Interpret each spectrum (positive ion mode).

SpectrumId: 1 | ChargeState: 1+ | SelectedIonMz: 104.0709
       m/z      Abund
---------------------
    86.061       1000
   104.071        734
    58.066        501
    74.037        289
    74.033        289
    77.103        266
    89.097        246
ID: [M+H]+ of C4H9NO2; best candidate, uncertain: 3-aminoisobutanoic acid, CC(CN)C(=O)O. This scan alone may not settle the call. Observed at 0.0 min. CE 35.
Structure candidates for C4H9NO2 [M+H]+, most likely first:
0.66 3-aminoisobutanoic acid, CC(CN)C(=O)O
0.34 other
Peak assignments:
m/z 58.066 C3H8N+ (loss of CH2O2)
m/z 86.061 C4H8NO+ (loss of H2O)
m/z 104.071 C4H10NO2+ precursor

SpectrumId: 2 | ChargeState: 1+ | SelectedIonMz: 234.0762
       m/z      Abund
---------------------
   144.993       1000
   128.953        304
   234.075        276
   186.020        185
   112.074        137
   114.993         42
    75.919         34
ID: [M+Na]+ of C7H17NO4S; best candidate, uncertain: C[N+](C)(CCO)CCCS(=O)(=O)[O-]. Likely class: Organic sulfonic acids and derivatives. Observed at 0.1 min. CE 35.
Structure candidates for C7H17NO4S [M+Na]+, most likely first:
0.51 C[N+](C)(CCO)CCCS(=O)(=O)[O-]
0.49 other
Peak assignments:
m/z 112.074 C4H11NNaO+ (loss of C3H6O3S)
m/z 144.993 C3H6NaO3S+ (loss of C4H11NO)
m/z 234.075 C7H17NNaO4S+ precursor

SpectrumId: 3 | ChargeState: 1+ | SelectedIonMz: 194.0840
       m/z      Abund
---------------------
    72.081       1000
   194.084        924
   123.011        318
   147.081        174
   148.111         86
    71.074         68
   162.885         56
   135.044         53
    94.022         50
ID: Ion formula probably C7H16NO3S+. Observed at 0.2 min. CE 35.
Peak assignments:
m/z 72.081 C4H10N+ (loss of C3H6O3S)
m/z 123.011 C3H7O3S+ (loss of C4H9N)
m/z 194.084 C7H16NO3S+ precursor

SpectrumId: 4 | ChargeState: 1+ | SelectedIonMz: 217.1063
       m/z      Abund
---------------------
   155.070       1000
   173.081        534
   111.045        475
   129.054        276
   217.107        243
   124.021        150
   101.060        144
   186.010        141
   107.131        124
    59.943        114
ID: C10H17O5+; most likely C10H16O5 as [M+H]+. No structure assigned. Observed at 0.2 min. CE 35.
Structure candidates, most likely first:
0.30 Lactone G (AA-DEG), O=C1CCCCC(=O)OCCOCCO1 as [M+H]+
0.17 bis(2-hydroxyethyl) hexanedioate, O=C(CCCCC(=O)OCCO)OCCO as [M+H-H2O]+
0.53 other
Peak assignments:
m/z 101.060 C5H9O2+ (loss of C5H8O3)
m/z 111.045 C6H7O2+ (loss of C4H10O3)
m/z 129.054 C6H9O3+ (loss of C4H8O2)
m/z 155.070 C8H11O3+ (loss of C2H6O2)
m/z 173.081 C8H13O4+ (loss of C2H4O)
m/z 217.107 C10H17O5+ precursor

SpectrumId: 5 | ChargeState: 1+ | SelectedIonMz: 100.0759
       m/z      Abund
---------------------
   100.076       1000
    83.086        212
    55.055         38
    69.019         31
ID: Composition C5H10NO+; not identified further. This scan alone may not settle the call. Observed at 0.2 min. CE 35.

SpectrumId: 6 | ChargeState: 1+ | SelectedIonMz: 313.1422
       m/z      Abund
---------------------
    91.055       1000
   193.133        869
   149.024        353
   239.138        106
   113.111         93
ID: [M+H]+ of C19H20O4; probably Benzyl butyl phthalate, CCCCOC(=O)c1ccccc1C(=O)OCc1ccccc1 or a near isomer. Observed at 0.3 min. CE 35.
Structure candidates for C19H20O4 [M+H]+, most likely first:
0.37 Benzyl butyl phthalate, CCCCOC(=O)c1ccccc1C(=O)OCc1ccccc1
0.03 1-O-benzyl 2-O-(2-methylpropyl) benzene-1,2-dicarboxylate, CC(C)COC(=O)c1ccccc1C(=O)OCc1ccccc1
0.60 other
Peak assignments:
m/z 91.055 C7H7+
m/z 149.024 C8H5O3+ (loss of C11H16O)

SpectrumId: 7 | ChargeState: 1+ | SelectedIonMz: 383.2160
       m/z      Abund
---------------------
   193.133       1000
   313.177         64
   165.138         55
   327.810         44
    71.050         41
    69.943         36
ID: Formula candidates: C19H31N2O6+ (score 0.67, explains 81%). Top candidate: [M+H]+ of C19H30N2O6. Under C19H31N2O6+: peaks explained: 313.177 C15H25N2O5+, 193.133 C11H17N2O+, 165.138 C10H17N2+, 71.050 C4H7O+. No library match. Observed at 0.3 min. CE 35.

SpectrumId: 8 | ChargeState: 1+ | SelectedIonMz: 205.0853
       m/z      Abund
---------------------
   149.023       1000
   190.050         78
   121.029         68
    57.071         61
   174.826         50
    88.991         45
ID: [M+H-H2O]+ of C12H14O4; probably Monobutyl phthalate, CCCCOC(=O)c1ccccc1C(=O)O or a near isomer. Observed at 0.3 min. CE 35.
Structure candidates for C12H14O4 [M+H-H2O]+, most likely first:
0.41 Monobutyl phthalate, CCCCOC(=O)c1ccccc1C(=O)O
0.59 other
Peak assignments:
m/z 57.071 C4H9+ (loss of C8H4O3)
m/z 121.029 C7H5O2+ (loss of C5H8O)
m/z 149.023 C8H5O3+ (loss of C4H8)

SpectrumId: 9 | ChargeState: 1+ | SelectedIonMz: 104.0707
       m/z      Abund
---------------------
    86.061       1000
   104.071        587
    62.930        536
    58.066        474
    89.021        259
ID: Ion formula probably C4H10NO2+. Observed at 0.4 min. CE 35.
Peak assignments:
m/z 58.066 C3H8N+ (loss of CH2O2)
m/z 86.061 C4H8NO+ (loss of H2O)
m/z 104.071 C4H10NO2+ precursor

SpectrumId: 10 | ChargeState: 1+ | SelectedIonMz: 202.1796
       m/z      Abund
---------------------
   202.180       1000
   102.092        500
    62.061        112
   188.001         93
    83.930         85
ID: Likely 4-Hydroxy-1-(2-hydroxyethyl)-2,2,6,6-tetramethylpiperidine, CC1(C)CC(O)CC(C)(C)N1CCO (C11H23NO2, [M+H]+). Observed at 0.5 min. CE 35.
Structure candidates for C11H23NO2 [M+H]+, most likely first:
0.77 4-Hydroxy-1-(2-hydroxyethyl)-2,2,6,6-tetramethylpiperidine, CC1(C)CC(O)CC(C)(C)N1CCO
0.03 1-(methoxymethyl)-2,2,6,6-tetramethylpiperidin-4-ol, COCN1C(C)(C)CC(O)CC1(C)C
0.20 other
Peak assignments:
m/z 62.061 C2H8NO+ (loss of C9H16O)
m/z 102.092 C5H12NO+ (loss of C6H12O)
m/z 202.180 C11H24NO2+ precursor

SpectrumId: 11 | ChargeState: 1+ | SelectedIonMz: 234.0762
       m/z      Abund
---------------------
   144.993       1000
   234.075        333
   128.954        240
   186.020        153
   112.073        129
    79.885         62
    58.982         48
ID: [M+Na]+ of C7H17NO4S; best candidate, uncertain: C[N+](C)(CCO)CCCS(=O)(=O)[O-]. Observed at 0.5 min. CE 35.
Structure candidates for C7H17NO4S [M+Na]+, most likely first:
0.51 C[N+](C)(CCO)CCCS(=O)(=O)[O-]
0.49 other
Peak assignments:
m/z 112.073 C4H11NNaO+ (loss of C3H6O3S)
m/z 144.993 C3H6NaO3S+ (loss of C4H11NO)
m/z 234.075 C7H17NNaO4S+ precursor

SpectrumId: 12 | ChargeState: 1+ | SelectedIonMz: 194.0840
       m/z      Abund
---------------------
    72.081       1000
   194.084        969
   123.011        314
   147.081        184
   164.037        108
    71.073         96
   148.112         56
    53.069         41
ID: Ion formula probably C7H16NO3S+. Observed at 0.6 min. CE 35.
Peak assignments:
m/z 72.081 C4H10N+ (loss of C3H6O3S)
m/z 123.011 C3H7O3S+ (loss of C4H9N)
m/z 164.037 C5H10NO3S+ (loss of C2H6)
m/z 194.084 C7H16NO3S+ precursor

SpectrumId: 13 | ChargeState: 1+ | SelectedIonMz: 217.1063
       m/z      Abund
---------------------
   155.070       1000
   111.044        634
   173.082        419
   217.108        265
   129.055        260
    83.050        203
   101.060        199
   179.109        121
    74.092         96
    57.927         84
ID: C10H17O5+; most likely C10H16O5 as [M+H]+. No structure assigned. Observed at 0.6 min. CE 35.
Structure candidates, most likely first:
0.30 Lactone G (AA-DEG), O=C1CCCCC(=O)OCCOCCO1 as [M+H]+
0.17 bis(2-hydroxyethyl) hexanedioate, O=C(CCCCC(=O)OCCO)OCCO as [M+H-H2O]+
0.53 other
Peak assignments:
m/z 83.050 C5H7O+ (loss of C5H10O4)
m/z 101.060 C5H9O2+ (loss of C5H8O3)
m/z 111.044 C6H7O2+ (loss of C4H10O3)
m/z 129.055 C6H9O3+ (loss of C4H8O2)
m/z 155.070 C8H11O3+ (loss of C2H6O2)
m/z 217.108 C10H17O5+ precursor

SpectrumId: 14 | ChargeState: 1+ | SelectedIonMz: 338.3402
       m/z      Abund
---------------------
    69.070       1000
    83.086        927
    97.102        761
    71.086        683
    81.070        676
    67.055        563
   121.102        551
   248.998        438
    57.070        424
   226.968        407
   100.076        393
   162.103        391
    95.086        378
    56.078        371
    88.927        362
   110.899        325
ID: Likely the lipid FA 22:1 amide (C22H43NO, [M+H]+). Observed at 0.6 min. CE 35.
Peak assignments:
m/z 57.070 C4H9+
m/z 67.055 C5H7+
m/z 69.070 C5H9+
m/z 71.086 C5H11+
m/z 81.070 C6H9+
m/z 83.086 C6H11+
m/z 95.086 C7H11+
m/z 97.102 C7H13+
m/z 100.076 C5H10NO+
m/z 121.102 C9H13+

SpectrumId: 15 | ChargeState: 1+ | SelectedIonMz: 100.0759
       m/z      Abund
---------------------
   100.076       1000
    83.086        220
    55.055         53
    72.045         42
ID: Composition C5H10NO+; not identified further. May be an in-source fragment. Observed at 0.7 min. CE 35.

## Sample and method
Sample origin: Mus musculus
Acquired on: Thermo Q Exactive Orbitrap
Sample metadata: genotype: Akita (diabetic dam); method: HILIC, polarity switching, 13C-glucose tracing; material: placenta; chromatography: HILIC; SeQuant ZIC-HILIC (150 x 2.1mm,5um)
Project: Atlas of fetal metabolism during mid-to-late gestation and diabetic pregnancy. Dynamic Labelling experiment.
